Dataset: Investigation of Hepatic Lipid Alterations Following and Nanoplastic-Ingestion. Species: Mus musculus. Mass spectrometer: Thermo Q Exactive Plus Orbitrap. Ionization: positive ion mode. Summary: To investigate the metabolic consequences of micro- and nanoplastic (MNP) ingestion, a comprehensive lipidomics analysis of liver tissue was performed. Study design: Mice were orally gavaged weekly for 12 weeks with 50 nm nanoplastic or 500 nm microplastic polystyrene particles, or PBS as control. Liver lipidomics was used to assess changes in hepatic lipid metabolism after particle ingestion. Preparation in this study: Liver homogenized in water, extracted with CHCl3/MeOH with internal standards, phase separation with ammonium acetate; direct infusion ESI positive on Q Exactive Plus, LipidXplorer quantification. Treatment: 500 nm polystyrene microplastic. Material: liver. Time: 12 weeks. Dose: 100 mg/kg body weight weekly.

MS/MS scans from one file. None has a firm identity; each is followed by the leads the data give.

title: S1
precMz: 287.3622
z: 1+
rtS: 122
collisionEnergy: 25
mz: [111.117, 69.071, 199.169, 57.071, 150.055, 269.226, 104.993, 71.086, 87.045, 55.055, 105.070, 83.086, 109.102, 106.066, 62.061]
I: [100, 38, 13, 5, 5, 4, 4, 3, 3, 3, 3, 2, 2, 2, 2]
Low-mass fragments fit 69.071 C5H9+. Formula: undetermined. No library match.

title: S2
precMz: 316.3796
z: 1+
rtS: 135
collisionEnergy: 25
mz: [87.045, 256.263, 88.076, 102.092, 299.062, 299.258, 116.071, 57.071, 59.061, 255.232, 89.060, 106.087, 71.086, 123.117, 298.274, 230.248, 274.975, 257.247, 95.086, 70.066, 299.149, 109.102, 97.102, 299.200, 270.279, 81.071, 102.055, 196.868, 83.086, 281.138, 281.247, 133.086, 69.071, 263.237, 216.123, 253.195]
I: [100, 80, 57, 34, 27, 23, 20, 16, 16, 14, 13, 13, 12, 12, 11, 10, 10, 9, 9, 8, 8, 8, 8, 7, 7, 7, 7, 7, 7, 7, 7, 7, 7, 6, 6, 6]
Low-mass fragments fit 109.102 C8H13+, 106.087 C4H12NO2+, 102.092 C5H12NO+, 102.055 C4H8NO2+, 97.102 C7H13+, 95.086 C7H11+, 89.060 C4H9O2+, 88.076 C4H10NO+, 87.045 C4H7O2+, 83.086 C6H11+, 81.071 C6H9+, 71.086 C5H11+, 70.066 C4H8N+, 69.071 C5H9+, 59.061 C2H7N2+. Formula: undetermined. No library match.

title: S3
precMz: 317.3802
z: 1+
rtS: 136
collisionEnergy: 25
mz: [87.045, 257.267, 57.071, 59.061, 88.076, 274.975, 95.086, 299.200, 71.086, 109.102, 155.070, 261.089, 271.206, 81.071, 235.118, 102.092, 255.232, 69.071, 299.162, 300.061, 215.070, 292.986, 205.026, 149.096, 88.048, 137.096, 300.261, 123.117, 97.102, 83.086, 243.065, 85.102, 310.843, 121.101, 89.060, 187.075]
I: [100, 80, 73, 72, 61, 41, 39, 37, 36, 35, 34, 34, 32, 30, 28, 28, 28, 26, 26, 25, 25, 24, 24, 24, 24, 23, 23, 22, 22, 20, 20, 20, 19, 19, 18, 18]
Low-mass fragments fit 109.102 C8H13+, 102.092 C5H12NO+, 97.102 C7H13+, 95.086 C7H11+, 89.060 C4H9O2+, 88.076 C4H10NO+, 87.045 C4H7O2+, 85.102 C6H13+, 83.086 C6H11+, 81.071 C6H9+, 71.086 C5H11+, 69.071 C5H9+. Formula: undetermined. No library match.

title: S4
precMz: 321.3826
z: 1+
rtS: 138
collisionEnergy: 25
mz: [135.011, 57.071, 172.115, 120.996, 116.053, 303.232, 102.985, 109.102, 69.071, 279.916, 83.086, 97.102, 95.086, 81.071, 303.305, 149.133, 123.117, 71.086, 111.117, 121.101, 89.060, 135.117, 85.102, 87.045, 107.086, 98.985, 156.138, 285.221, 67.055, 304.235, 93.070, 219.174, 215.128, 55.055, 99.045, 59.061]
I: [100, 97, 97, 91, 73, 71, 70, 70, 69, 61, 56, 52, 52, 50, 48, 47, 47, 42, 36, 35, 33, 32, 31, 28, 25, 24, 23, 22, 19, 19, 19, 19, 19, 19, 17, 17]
Low-mass fragments fit 111.117 C8H15+, 109.102 C8H13+, 107.086 C8H11+, 99.045 C5H7O2+, 97.102 C7H13+, 95.086 C7H11+, 93.070 C7H9+, 89.060 C4H9O2+, 87.045 C4H7O2+, 85.102 C6H13+, 83.086 C6H11+, 81.071 C6H9+, 71.086 C5H11+, 69.071 C5H9+, 67.055 C5H7+. Formula: undetermined. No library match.

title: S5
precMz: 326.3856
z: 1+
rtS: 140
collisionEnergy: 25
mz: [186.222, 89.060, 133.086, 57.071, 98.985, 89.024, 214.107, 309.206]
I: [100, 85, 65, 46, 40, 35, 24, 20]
Low-mass fragments fit 89.060 C4H9O2+, 89.024 C3H5O3+. Formula: undetermined. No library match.

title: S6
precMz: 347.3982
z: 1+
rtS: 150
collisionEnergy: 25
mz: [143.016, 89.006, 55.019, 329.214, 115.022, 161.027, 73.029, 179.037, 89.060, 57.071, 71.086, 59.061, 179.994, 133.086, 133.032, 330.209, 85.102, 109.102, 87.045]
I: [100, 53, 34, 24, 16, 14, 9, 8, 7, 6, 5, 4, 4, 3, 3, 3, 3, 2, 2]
Low-mass fragments fit 89.060 C4H9O2+, 73.029 C3H5O2+, 71.086 C5H11+. Formula: undetermined. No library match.

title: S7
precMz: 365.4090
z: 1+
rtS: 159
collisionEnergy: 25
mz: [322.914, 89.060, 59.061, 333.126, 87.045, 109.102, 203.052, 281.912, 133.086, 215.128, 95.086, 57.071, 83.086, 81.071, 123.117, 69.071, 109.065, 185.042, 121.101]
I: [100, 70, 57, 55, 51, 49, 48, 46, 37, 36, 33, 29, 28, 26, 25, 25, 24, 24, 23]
Low-mass fragments fit 109.102 C8H13+, 109.065 C7H9O+, 95.086 C7H11+, 89.060 C4H9O2+, 87.045 C4H7O2+, 83.086 C6H11+, 81.071 C6H9+, 69.071 C5H9+, 59.061 C2H7N2+, 57.071 C4H9+. Formula: undetermined. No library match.

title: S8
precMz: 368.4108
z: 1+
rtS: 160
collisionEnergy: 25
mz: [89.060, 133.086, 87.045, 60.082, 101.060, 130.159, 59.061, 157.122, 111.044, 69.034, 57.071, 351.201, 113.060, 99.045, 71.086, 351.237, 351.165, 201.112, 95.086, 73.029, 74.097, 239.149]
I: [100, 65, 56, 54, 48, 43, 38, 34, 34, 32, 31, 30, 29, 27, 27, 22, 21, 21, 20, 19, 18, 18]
Low-mass fragments fit 113.060 C6H9O2+, 111.044 C6H7O2+, 101.060 C5H9O2+, 99.045 C5H7O2+, 95.086 C7H11+, 89.060 C4H9O2+, 87.045 C4H7O2+, 74.097 C4H12N+, 73.029 C3H5O2+, 71.086 C5H11+, 69.034 C4H5O+, 60.082 C3H10N+, 59.061 C2H7N2+. Formula: undetermined. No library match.

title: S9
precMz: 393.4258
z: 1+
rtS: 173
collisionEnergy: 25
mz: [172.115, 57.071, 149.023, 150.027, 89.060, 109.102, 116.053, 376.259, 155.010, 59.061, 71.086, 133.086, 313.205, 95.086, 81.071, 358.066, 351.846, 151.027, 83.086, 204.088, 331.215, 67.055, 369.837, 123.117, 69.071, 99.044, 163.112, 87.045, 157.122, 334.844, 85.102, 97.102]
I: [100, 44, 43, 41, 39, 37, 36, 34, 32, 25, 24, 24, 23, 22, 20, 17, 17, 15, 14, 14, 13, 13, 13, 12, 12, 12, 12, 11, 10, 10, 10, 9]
Low-mass fragments fit 109.102 C8H13+, 99.044 C5H7O2+, 97.102 C7H13+, 95.086 C7H11+, 89.060 C4H9O2+, 87.045 C4H7O2+, 85.102 C6H13+, 83.086 C6H11+, 81.071 C6H9+, 71.086 C5H11+, 69.071 C5H9+, 67.055 C5H7+, 59.061 C2H7N2+. Formula: undetermined. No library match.

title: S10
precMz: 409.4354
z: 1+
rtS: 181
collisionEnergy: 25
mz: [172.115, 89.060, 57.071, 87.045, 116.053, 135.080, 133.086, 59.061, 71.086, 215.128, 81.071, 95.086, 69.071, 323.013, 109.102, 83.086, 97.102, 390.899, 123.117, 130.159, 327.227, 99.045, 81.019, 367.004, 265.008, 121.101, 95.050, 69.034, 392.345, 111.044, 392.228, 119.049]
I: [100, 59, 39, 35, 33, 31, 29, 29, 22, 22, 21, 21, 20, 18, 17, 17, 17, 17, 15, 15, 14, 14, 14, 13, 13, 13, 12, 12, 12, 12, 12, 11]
Low-mass fragments fit 111.044 C6H7O2+, 109.102 C8H13+, 99.045 C5H7O2+, 97.102 C7H13+, 95.086 C7H11+, 95.050 C6H7O+, 89.060 C4H9O2+, 87.045 C4H7O2+, 83.086 C6H11+, 81.071 C6H9+, 71.086 C5H11+, 69.071 C5H9+, 69.034 C4H5O+, 59.061 C2H7N2+. Formula: undetermined. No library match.

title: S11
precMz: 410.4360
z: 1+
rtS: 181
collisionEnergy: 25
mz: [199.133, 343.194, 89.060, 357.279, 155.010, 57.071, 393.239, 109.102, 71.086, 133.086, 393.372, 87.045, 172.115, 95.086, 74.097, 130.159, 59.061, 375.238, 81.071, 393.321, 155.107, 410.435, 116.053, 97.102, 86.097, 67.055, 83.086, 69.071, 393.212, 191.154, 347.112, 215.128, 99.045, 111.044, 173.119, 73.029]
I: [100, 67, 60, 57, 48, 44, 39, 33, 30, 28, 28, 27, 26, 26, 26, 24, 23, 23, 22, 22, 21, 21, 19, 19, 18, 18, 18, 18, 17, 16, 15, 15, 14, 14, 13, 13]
Low-mass fragments fit 111.044 C6H7O2+, 109.102 C8H13+, 99.045 C5H7O2+, 97.102 C7H13+, 95.086 C7H11+, 89.060 C4H9O2+, 87.045 C4H7O2+, 86.097 C5H12N+, 83.086 C6H11+, 81.071 C6H9+, 74.097 C4H12N+, 73.029 C3H5O2+, 71.086 C5H11+, 69.071 C5H9+, 67.055 C5H7+, 59.061 C2H7N2+. Formula: undetermined. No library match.

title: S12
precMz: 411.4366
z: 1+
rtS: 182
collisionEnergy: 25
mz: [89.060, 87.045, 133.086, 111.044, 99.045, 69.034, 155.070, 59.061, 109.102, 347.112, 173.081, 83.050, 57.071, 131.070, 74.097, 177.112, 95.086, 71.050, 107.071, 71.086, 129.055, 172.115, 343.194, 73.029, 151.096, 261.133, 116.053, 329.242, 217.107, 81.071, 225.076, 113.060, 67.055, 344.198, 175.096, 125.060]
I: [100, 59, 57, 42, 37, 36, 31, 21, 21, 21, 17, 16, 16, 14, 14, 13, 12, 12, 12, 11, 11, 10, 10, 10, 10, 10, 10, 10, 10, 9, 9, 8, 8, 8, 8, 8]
Low-mass fragments fit 113.060 C6H9O2+, 111.044 C6H7O2+, 109.102 C8H13+, 107.071 C4H11O3+, 99.045 C5H7O2+, 95.086 C7H11+, 89.060 C4H9O2+, 87.045 C4H7O2+, 83.050 C5H7O+, 81.071 C6H9+, 74.097 C4H12N+, 73.029 C3H5O2+, 71.086 C5H11+, 71.050 C4H7O+, 69.034 C4H5O+, 67.055 C5H7+, 59.061 C2H7N2+. Formula: undetermined. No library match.

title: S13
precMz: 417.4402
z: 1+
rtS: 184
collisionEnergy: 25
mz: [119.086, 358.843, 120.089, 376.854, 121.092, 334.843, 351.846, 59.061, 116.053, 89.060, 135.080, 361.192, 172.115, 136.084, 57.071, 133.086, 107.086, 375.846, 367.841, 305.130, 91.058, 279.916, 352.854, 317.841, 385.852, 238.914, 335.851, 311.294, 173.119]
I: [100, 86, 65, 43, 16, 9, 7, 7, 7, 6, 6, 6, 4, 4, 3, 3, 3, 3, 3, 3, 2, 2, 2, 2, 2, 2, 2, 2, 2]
Low-mass fragments fit 89.060 C4H9O2+, 59.061 C2H7N2+. Formula: undetermined. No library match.

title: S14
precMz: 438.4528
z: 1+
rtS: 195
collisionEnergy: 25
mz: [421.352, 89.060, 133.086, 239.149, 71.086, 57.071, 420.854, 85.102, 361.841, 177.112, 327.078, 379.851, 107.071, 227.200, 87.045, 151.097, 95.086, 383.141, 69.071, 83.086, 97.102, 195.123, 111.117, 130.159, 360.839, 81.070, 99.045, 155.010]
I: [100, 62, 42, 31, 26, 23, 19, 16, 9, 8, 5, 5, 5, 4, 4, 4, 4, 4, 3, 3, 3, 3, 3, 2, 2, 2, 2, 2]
Low-mass fragments fit 89.060 C4H9O2+, 85.102 C6H13+, 71.086 C5H11+. Formula: undetermined. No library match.

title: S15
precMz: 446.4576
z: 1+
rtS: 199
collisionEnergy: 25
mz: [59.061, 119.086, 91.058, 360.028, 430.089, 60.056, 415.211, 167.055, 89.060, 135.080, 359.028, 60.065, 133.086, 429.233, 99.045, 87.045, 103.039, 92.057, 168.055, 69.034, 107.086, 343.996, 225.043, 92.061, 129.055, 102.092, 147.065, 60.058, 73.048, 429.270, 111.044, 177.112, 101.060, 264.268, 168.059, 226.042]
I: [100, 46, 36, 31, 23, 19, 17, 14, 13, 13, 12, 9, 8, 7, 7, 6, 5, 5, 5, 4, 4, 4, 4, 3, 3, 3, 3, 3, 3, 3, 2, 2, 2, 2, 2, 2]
Low-mass fragments fit 103.039 C4H7O3+, 99.045 C5H7O2+, 89.060 C4H9O2+, 87.045 C4H7O2+, 59.061 C2H7N2+. Formula: undetermined. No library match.

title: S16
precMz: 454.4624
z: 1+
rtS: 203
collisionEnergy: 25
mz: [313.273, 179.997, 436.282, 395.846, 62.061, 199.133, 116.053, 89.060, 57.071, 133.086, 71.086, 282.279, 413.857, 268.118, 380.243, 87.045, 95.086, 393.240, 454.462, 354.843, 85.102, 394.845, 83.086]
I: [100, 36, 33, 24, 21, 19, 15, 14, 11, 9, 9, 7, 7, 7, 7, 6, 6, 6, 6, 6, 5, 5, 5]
Ion formula probably C29H60NO2+.
